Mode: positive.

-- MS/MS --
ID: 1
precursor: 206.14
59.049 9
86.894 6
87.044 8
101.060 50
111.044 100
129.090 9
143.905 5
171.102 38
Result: By mass alone: 101.060 C5H9O2+, 87.044 C4H7O2+, 59.049 C3H7O+. No confident formula. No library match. Retention time: 238 s.

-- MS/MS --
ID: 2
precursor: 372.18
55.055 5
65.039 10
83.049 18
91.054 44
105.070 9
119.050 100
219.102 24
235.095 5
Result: By mass alone: 105.070 C8H9+, 91.054 C7H7+, 83.049 C5H7O+, 65.039 C5H5+. No confident formula. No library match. Retention time: 228 s.

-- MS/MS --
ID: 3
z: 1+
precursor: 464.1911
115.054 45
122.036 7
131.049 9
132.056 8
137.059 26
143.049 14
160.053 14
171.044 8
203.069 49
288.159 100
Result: By mass alone: 115.054 C9H7+. No confident formula. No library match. Retention time: 243 s.

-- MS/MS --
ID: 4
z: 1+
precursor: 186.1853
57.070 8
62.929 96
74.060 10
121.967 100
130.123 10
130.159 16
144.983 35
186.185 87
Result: By mass alone: 130.159 C8H20N+, 74.060 C3H8NO+, 57.070 C4H9+. No confident formula. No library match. Retention time: 230 s.

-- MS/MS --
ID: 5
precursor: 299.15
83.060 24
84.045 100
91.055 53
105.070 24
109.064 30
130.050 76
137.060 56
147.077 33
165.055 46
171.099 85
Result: By mass alone: 147.077 C5H11N2O3+, 109.064 C7H9O+, 105.070 C8H9+, 91.055 C7H7+, 84.045 C4H6NO+, 83.060 C4H7N2+. No confident formula. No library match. Retention time: 229 s.

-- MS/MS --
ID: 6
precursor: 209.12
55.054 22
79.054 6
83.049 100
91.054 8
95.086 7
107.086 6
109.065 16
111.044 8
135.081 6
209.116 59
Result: No confident formula. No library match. Retention time: 242 s.

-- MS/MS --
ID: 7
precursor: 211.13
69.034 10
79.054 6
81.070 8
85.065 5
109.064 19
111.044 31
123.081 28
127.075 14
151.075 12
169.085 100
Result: By mass alone: 85.065 C5H9O+. No confident formula. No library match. Retention time: 240 s.

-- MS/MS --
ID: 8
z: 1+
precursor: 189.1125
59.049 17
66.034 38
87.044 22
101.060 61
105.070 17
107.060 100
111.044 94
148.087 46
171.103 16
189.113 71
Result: By mass alone: 148.087 C8H10N3+, 107.060 C6H7N2+, 101.060 C5H9O2+, 87.044 C4H7O2+, 66.034 C4H4N+, 59.049 C3H7O+. No confident formula. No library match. Retention time: 233 s.

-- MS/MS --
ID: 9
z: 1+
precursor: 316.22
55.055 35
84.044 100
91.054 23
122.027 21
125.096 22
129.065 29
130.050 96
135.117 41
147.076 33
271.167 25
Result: By mass alone: 91.054 C7H7+, 84.044 C4H6NO+, 55.055 C4H7+. No confident formula. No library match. Retention time: 244 s.

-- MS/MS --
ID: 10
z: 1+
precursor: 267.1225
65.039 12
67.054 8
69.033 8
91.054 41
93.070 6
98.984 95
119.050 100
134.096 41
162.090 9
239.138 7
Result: By mass alone: 134.096 C9H12N+, 93.070 C7H9+, 91.054 C7H7+, 69.033 C4H5O+, 67.054 C5H7+, 65.039 C5H5+. No confident formula. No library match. Retention time: 244 s.

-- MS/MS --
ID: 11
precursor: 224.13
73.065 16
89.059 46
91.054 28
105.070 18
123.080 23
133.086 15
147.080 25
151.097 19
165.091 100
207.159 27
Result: By mass alone: 133.086 C6H13O3+, 123.080 C8H11O+, 105.070 C8H9+, 91.054 C7H7+, 89.059 C4H9O2+, 73.065 C4H9O+. No confident formula. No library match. Retention time: 231 s.

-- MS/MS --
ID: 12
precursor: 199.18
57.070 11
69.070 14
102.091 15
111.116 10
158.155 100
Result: By mass alone: 111.116 C8H15+, 102.091 C5H12NO+, 69.070 C5H9+, 57.070 C4H9+. No confident formula. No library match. Retention time: 229 s.

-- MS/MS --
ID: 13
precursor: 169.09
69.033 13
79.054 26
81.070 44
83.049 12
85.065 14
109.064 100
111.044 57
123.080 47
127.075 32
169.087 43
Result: No confident formula. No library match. Retention time: 232 s.

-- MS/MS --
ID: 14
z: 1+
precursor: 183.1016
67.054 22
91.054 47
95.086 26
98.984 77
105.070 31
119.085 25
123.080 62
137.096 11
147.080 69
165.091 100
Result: By mass alone: 137.096 C9H13O+, 123.080 C8H11O+, 119.085 C9H11+, 105.070 C8H9+, 95.086 C7H11+, 91.054 C7H7+, 67.054 C5H7+. No confident formula. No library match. Retention time: 228 s.

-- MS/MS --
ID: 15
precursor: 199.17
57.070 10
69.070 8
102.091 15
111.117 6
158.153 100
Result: By mass alone: 111.117 C8H15+, 69.070 C5H9+, 57.070 C4H9+. No confident formula. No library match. Retention time: 239 s.

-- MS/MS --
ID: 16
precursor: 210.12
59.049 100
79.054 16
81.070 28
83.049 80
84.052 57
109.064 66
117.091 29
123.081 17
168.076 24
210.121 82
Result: By mass alone: 83.049 C5H7O+, 81.070 C6H9+, 59.049 C3H7O+. No confident formula. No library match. Retention time: 233 s.

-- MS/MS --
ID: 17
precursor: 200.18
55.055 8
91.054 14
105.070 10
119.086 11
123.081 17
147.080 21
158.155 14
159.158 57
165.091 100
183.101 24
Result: No confident formula. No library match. Retention time: 235 s.

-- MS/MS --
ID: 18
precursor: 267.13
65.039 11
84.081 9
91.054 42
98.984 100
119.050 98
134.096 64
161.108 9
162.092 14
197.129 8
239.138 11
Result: By mass alone: 84.081 C5H10N+, 65.039 C5H5+. No confident formula. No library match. Retention time: 244 s.

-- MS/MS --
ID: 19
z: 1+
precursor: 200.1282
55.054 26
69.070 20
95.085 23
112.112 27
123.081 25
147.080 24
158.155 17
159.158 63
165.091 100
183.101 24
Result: By mass alone: 123.081 C8H11O+, 112.112 C7H14N+, 95.085 C7H11+, 69.070 C5H9+, 55.054 C4H7+. No confident formula. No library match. Retention time: 245 s.

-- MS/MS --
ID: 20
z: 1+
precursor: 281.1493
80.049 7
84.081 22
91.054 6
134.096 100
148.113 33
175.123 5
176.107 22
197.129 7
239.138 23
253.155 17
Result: By mass alone: 148.113 C10H14N+, 134.096 C9H12N+, 91.054 C7H7+, 84.081 C5H10N+, 80.049 C5H6N+. No confident formula. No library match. Retention time: 239 s.

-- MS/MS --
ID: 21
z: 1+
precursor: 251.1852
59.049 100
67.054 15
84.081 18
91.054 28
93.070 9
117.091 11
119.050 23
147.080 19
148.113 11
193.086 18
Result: By mass alone: 148.113 C10H14N+, 117.091 C6H13O2+, 84.081 C5H10N+, 59.049 C3H7O+. No confident formula. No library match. Retention time: 241 s.

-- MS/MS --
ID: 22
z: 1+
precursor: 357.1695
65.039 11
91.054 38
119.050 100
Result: By mass alone: 91.054 C7H7+, 65.039 C5H5+. No confident formula. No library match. Retention time: 244 s.

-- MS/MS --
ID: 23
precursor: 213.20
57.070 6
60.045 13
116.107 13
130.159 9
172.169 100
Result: No confident formula. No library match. Retention time: 237 s.

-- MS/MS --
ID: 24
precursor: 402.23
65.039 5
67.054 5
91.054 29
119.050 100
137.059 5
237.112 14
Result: By mass alone: 91.054 C7H7+, 65.039 C5H5+. No confident formula. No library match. Retention time: 231 s.

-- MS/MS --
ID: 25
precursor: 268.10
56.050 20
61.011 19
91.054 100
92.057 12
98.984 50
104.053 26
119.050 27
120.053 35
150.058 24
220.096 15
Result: By mass alone: 91.054 C7H7+, 56.050 C3H6N+. No confident formula. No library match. Retention time: 235 s.

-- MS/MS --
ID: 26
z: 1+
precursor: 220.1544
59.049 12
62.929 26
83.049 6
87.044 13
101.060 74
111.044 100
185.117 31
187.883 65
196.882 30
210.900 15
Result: By mass alone: 101.060 C5H9O2+, 87.044 C4H7O2+, 59.049 C3H7O+. No confident formula. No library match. Retention time: 233 s.

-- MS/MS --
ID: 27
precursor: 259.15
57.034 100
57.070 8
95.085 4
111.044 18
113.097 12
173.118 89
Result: By mass alone: 57.070 C4H9+, 57.034 C3H5O+. No confident formula. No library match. Retention time: 230 s.

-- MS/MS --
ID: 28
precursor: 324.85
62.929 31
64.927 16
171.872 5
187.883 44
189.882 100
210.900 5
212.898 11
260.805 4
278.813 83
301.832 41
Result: Likely inorganic or metal-containing ion. (p = 0.80). Retention time: 240 s.

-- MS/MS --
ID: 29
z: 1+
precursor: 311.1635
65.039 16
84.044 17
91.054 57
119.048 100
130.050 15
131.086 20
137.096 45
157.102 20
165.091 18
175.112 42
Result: By mass alone: 137.096 C9H13O+, 131.086 C10H11+, 91.054 C7H7+, 84.044 C4H6NO+, 65.039 C5H5+. No confident formula. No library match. Retention time: 236 s.

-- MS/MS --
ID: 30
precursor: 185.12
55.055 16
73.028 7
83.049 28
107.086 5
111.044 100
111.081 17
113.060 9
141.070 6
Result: By mass alone: 141.070 C11H9+. No confident formula. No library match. Retention time: 227 s.

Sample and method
Organism: Homo sapiens
Mass spectrometer: Q Exactive
Preparation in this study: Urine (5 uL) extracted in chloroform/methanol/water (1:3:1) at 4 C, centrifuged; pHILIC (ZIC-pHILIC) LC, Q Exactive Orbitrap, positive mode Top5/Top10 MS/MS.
This injection: material: urine; clinical group: resistant hypertension patients; method: pHILIC, Q Exactive, positive mode MS/MS; extract: chloroform/methanol/water (1:3:1); smoking: NonSmoker
Study: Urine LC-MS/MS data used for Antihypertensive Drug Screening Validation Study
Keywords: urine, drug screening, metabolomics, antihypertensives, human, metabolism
